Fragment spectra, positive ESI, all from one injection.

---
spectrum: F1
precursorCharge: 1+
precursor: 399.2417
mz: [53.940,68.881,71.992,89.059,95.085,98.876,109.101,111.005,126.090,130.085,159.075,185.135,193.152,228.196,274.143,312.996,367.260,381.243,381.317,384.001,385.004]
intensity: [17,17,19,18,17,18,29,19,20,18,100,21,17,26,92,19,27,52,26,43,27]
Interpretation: Tentative composition C18H39O7S+. This ion alone may not settle the call. Observed at 9.0 min.

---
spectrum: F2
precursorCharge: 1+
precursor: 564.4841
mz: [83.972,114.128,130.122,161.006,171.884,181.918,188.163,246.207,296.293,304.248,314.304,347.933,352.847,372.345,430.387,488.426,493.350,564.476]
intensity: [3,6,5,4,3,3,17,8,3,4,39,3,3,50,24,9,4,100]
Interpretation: Candidate ion formulas, none certain: C31H66NO7+ (54% of fragment height). If C31H66NO7+: assigned ions: 430.387 C25H52NO4+, 372.345 C22H46NO3+, 314.304 C19H40NO2+, 304.248 C16H34NO4+, 296.293 C19H38NO+, 188.163 C10H22NO2+. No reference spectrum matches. Observed at 9.0 min.

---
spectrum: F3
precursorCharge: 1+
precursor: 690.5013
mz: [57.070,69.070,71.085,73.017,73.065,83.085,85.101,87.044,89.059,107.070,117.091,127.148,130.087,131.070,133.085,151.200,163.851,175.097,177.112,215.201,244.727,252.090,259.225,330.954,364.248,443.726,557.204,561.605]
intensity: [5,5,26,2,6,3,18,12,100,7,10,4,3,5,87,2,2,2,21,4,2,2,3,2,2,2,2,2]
ion: ["C4H9+","C5H9+","C5H11+",null,"C4H9O+",null,"C6H13+","C4H7O2+","C4H9O2+","C4H11O3+","C6H13O2+",null,null,"C6H11O3+","C6H13O3+",null,null,null,"C8H17O4+",null,null,null,null,null,null,null,null,null]
Interpretation: [M+NH4]+ of C33H68O13; best candidate, uncertain: CCCCCCCCCOCCOCCOCCOCCOCCOCCOCCOCCOCCOCCOCCOCCO. Observed at 9.0 min.
Chance of each structure for C33H68O13 [M+NH4]+: CCCCCCCCCOCCOCCOCCOCCOCCOCCOCCOCCOCCOCCOCCOCCO (52%); other (48%)

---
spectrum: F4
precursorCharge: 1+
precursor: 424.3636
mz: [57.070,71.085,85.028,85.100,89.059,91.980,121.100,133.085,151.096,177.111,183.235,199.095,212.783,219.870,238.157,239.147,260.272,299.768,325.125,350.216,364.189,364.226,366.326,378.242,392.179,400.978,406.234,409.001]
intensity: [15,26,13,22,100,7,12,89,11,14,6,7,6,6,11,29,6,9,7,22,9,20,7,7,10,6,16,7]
ion: ["C4H9+","C5H11+","C4H5O2+","C6H13+",null,null,"C9H13+",null,"C6H15O4+",null,null,null,null,null,null,"C10H23O6+ loss of C12H27N",null,null,null,null,null,null,null,null,null,null,null,null]
Interpretation: Ion C22H50NO6+, likely [M+NH4]+ of C22H46O6; structure open. Observed at 9.3 min.
Chance of each structure for C22H46O6 [M+NH4]+: Laureth-5, CCCCCCCCCCCCOCCOCCOCCOCCOCCO (30%); CCCCCCCC(CCCC)OCCOCCOCCOCCOCCO (6%); CCCCCCCCC(CC)COCCOCCOCCOCCOCCO (4%); CCCCCCCCCC(C)COCCOCCOCCOCCOCCO (3%); other (57%)

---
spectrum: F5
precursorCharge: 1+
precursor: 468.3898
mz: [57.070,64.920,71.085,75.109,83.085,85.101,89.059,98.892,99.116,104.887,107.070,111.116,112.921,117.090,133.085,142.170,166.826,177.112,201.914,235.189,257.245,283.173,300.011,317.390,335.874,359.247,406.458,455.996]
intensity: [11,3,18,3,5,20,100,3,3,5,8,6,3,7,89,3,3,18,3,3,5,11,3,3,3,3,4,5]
ion: ["C4H9+",null,"C5H11+",null,"C6H11+","C6H13+",null,null,null,null,"C4H11O3+","C8H15+",null,"C6H13O2+",null,null,null,null,null,null,null,"C12H27O7+ loss of C12H27N",null,null,null,null,null,null]
Interpretation: [M+NH4]+ of C24H50O7; a weak lead is Hexaethylene glycol monododecyl ether, CCCCCCCCCCCCOCCOCCOCCOCCOCCOCCO or something close to it. Observed at 9.5 min.
Chance of each structure for C24H50O7 [M+NH4]+: Hexaethylene glycol monododecyl ether, CCCCCCCCCCCCOCCOCCOCCOCCOCCOCCO (54%); other (46%)

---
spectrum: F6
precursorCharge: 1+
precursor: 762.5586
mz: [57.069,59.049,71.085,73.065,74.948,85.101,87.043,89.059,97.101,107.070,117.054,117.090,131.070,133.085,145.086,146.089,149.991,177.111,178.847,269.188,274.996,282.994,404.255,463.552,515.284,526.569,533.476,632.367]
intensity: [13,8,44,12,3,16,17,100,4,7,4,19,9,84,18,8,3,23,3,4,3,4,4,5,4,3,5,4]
ion: ["C4H9+","C3H7O+","C5H11+","C4H9O+",null,"C6H13+","C4H7O2+","C4H9O2+",null,"C4H11O3+",null,"C6H13O2+","C6H11O3+","C6H13O3+","C7H13O3+",null,null,"C8H17O4+",null,null,null,null,null,null,null,null,"C31H65O6+",null]
Interpretation: Ion C37H80NO14+, likely [M+NH4]+ of C37H76O14; structure open. Observed at 9.7 min.
Chance of each structure for C37H76O14 [M+NH4]+: CCCCCCCCCCCOCCOCCOCCOCCOCCOCCOCCOCCOCCOCCOCCOCCOCCO (46%); other (54%)

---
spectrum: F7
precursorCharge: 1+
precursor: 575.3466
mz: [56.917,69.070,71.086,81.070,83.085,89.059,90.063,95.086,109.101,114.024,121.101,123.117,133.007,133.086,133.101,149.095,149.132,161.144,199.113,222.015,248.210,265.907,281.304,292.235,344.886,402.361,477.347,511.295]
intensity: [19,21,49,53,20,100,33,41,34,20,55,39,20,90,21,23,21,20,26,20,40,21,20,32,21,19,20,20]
ion: [null,"C5H9+","C5H11+","C6H9+","C6H11+","C4H9O2+",null,"C7H11+","C8H13+",null,"C9H13+","C9H15+",null,"C6H13O3+","C10H13+","C10H13O+","C11H17+",null,"C11H19OS+",null,null,null,null,null,null,null,null,null]
Interpretation: Tentative composition C26H55O11S+. This spectrum alone may not be enough to confirm it. Observed at 9.8 min.
Chance of each structure for C26H54O11S [M+H]+: CCCCCCCCCCCCOCCOCCOCCOCCOCCOCCOCCOS(=O)(=O)O (32%); other (68%)

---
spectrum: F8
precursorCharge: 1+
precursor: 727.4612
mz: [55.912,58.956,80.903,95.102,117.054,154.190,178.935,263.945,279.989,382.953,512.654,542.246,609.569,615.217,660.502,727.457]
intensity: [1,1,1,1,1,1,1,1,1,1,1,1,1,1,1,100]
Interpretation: The ion is C37H68NaO12+. This ion alone may not settle the call. Observed at 9.8 min.

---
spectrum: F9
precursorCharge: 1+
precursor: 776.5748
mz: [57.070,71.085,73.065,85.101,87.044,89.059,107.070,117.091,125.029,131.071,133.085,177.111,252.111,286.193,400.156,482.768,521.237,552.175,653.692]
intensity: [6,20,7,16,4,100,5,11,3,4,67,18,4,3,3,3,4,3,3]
ion: ["C4H9+","C5H11+","C4H9O+","C6H13+",null,"C4H9O2+","C4H11O3+","C6H13O2+",null,null,"C6H13O3+","C8H17O4+",null,null,null,null,null,null,null]
Interpretation: Tentative composition C38H82NO14+. Observed at 10.0 min.
Chance of each structure for C38H78O14 [M+NH4]+: CCCCCCCCCCCCOCCOCCOCCOCCOCCOCCOCCOCCOCCOCCOCCOCCOCCO (42%); other (58%)

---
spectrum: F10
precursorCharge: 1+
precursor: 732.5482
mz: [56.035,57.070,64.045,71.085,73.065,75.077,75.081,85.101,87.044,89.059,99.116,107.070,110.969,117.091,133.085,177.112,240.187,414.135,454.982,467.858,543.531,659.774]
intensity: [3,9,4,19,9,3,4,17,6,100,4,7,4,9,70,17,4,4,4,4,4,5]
ion: [null,"C4H9+",null,"C5H11+","C4H9O+",null,null,"C6H13+","C4H7O2+","C4H9O2+","C7H15+","C4H11O3+",null,"C6H13O2+","C6H13O3+","C8H17O4+",null,null,null,null,null,null]
Interpretation: [M+NH4]+ of C36H74O13; a weak lead is CCCCCCCCCCCCOCCOCCOCCOCCOCCOCCOCCOCCOCCOCCOCCOCCO or something close to it. Observed at 10.0 min.
Chance of each structure for C36H74O13 [M+NH4]+: CCCCCCCCCCCCOCCOCCOCCOCCOCCOCCOCCOCCOCCOCCOCCOCCO (54%); other (46%)

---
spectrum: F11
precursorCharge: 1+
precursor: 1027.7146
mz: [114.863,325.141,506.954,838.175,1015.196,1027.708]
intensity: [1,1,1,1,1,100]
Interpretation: Tentative composition C51H104NaO18+. This ion alone may not settle the call. Observed at 10.2 min.

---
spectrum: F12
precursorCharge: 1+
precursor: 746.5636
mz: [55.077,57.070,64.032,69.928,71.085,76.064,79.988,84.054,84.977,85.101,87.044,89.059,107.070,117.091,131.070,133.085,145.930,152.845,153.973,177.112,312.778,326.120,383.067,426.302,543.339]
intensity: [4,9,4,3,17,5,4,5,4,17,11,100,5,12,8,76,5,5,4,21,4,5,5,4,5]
ion: [null,"C4H9+",null,null,"C5H11+",null,null,null,null,"C6H13+","C4H7O2+","C4H9O2+","C4H11O3+","C6H13O2+","C6H11O3+","C6H13O3+",null,null,null,"C8H17O4+",null,null,null,null,null]
Interpretation: Ion C37H80NO13+, likely [M+NH4]+ of C37H76O13; structure open. Observed at 10.3 min.
Chance of each structure for C37H76O13 [M+NH4]+: CCCCCCCCCCCCCOCCOCCOCCOCCOCCOCCOCCOCCOCCOCCOCCOCCO (46%); CC(C)CCCCCCCCCCOCCOCCOCCOCCOCCOCCOCCOCCOCCOCCOCCOCCO (4%); other (50%)

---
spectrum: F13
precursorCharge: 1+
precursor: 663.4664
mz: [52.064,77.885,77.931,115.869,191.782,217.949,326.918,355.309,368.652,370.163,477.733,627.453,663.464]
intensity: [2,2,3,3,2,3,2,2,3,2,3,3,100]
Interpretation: The ion is C33H68NaO11+. This ion alone may not settle the call. Observed at 10.4 min.

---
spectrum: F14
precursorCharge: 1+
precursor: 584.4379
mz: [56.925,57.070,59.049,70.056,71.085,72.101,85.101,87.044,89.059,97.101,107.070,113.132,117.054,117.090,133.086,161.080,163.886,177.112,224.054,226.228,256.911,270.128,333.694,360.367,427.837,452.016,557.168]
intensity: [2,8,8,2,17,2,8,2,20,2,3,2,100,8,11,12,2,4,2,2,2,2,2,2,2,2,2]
ion: [null,"C4H9+","C3H7O+",null,"C5H11+",null,"C6H13+",null,"C4H9O2+",null,null,null,"C5H9O3+","C6H13O2+","C6H13O3+","C7H13O4+",null,null,null,null,null,null,null,null,null,null,null]
Interpretation: [M+NH4]+ of C29H58O10; a weak lead is CCCCCCCCCCCCOCCOCCOCCOCCOCCOCCOCCOCC(=O)OC or something close to it. Observed at 10.5 min.
Chance of each structure for C29H58O10 [M+NH4]+: CCCCCCCCCCCCOCCOCCOCCOCCOCCOCCOCCOCC(=O)OC (59%); other (41%)

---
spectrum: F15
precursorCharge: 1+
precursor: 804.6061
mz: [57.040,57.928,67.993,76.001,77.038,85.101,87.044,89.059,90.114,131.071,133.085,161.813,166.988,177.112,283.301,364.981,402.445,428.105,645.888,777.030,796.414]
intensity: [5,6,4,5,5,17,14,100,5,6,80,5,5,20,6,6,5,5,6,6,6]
ion: [null,null,null,null,"C6H5+","C6H13+","C4H7O2+","C4H9O2+",null,"C6H11O3+","C6H13O3+",null,null,"C8H17O4+",null,null,null,null,null,null,null]
Interpretation: Ion C40H86NO14+, likely [M+NH4]+ of C40H82O14; structure open. Likely class: Organooxygen compounds. This scan alone may not settle the call. Observed at 10.6 min.
Chance of each structure for C40H82O14 [M+NH4]+: CCCCCCCCCCCCCCOCCOCCOCCOCCOCCOCCOCCOCCOCCOCCOCCOCCOCCO (40%); other (60%)

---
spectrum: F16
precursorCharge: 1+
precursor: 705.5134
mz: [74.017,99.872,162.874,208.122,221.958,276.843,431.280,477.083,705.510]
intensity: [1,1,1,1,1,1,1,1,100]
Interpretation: The ion is C36H74NaO11+. This ion alone may not settle the call. Observed at 10.9 min.

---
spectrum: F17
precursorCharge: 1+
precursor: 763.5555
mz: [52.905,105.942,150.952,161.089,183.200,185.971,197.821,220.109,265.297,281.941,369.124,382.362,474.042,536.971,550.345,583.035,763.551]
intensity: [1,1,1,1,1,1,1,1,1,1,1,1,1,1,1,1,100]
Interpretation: Tentative composition C39H80NaO12+. This ion alone may not settle the call. Observed at 11.0 min.

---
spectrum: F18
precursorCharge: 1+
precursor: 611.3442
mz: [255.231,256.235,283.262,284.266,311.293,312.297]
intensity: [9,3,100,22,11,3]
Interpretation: Candidate ion formulas, none certain: C32H51O11+ (67% of fragment height). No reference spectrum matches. Observed at 11.5 min.

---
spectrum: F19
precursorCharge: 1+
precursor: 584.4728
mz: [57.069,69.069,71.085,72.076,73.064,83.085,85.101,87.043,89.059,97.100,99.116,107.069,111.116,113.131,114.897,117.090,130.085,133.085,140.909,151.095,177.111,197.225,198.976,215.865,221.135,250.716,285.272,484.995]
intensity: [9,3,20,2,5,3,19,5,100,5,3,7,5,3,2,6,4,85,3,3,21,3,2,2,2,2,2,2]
ion: ["C4H9+",null,"C5H11+",null,"C4H9O+",null,"C6H13+","C4H7O2+","C4H9O2+","C7H13+",null,"C4H11O3+","C8H15+",null,null,"C6H13O2+",null,"C6H13O3+",null,null,"C8H17O4+",null,null,null,null,null,null,null]
Interpretation: [M+NH4]+ of C30H62O9; a weak lead is CCCCCCCCCCCCCCOCCOCCOCCOCCOCCOCCOCCOCCO or something close to it. Observed at 12.1 min.
Chance of each structure for C30H62O9 [M+NH4]+: CCCCCCCCCCCCCCOCCOCCOCCOCCOCCOCCOCCOCCO (36%); other (64%)

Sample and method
Source given for the study: environmental samples
Mass spectrometer: LTQ Orbitrap Elite
Material: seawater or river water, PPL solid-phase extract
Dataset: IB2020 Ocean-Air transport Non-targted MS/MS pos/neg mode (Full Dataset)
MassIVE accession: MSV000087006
